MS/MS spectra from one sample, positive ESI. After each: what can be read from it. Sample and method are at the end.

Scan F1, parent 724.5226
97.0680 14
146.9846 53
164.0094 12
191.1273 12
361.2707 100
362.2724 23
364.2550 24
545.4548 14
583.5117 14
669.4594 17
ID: Composition C41H75NO7P+; not identified further. RT 9.9 min.

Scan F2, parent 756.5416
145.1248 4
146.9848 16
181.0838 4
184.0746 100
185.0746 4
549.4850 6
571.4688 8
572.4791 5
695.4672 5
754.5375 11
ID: Probably PC 34:3, C42H78NO8P, as [M+H]+. Confidence 0.90. RT 9.8 min.
Peak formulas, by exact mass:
- 146.9848 = C4H4O4P+
- 549.4850 = C35H65O4+
- 571.4688 = C37H63O4+ (C5H16NO4P lost)

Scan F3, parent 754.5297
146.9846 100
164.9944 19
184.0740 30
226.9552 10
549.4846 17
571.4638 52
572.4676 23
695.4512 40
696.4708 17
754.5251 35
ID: Tentative composition C40H78NNaO8P+. Confidence 0.56. RT 10.3 min.
Peak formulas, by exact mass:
- 146.9846 = C4H4O4P+

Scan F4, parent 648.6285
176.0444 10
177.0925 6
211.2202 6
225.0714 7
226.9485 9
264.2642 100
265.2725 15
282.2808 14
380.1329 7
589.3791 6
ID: Tentative composition C42H82NO3+. Much of the strong signal is not assigned to this ion. RT 12.8 min.

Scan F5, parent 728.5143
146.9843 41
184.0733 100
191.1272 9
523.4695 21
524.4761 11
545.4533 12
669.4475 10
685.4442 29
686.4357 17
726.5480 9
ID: A weak lead: PC 32:3, C40H74NO8P, [M+H]+. A better scan would help confirm this. Confidence 0.68. RT 10.6 min.
Peak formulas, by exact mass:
- 146.9843 = C4H4O4P+
- 184.0733 = C5H15NO4P+
- 191.1272 = C9H19O4+
- 523.4695 = C33H63O4+
- 669.4475 = C37H66O8P+ (C3H9N lost)

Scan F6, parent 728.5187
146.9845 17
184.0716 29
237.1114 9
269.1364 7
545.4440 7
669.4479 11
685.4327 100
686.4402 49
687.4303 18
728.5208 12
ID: Tentative composition C40H75NO8P+. Much of the strong signal is not assigned to this ion. RT 12.4 min.

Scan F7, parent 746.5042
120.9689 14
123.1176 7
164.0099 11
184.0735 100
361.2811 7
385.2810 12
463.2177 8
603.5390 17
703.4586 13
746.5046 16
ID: Tentative composition C41H74NNaO7P+. Class: Glycerophospholipids. Confidence 0.58. RT 13.2 min.
Peak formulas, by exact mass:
- 120.9689 = C2H2O4P+
- 123.1176 = C9H15+
- 603.5390 = C39H71O4+ (C2H3NNaO3P lost)
- 703.4586 = C38H67NNaO7P+•
- 746.5046 = precursor

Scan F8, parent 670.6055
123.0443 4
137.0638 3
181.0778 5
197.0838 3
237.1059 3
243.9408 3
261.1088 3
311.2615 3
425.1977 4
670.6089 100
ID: Tentative composition C42H81NNaO3+. Another ion of the same compound would help confirm this. RT 12.8 min.

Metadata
Source: Mus musculus
Acquired on: maXis 4G
Sample: extract: methanol-water (7:3); treatment: PLT bile acid gavage; material: feces
Dataset: Bile acids gavage experiment
Keywords: bile acids, mice
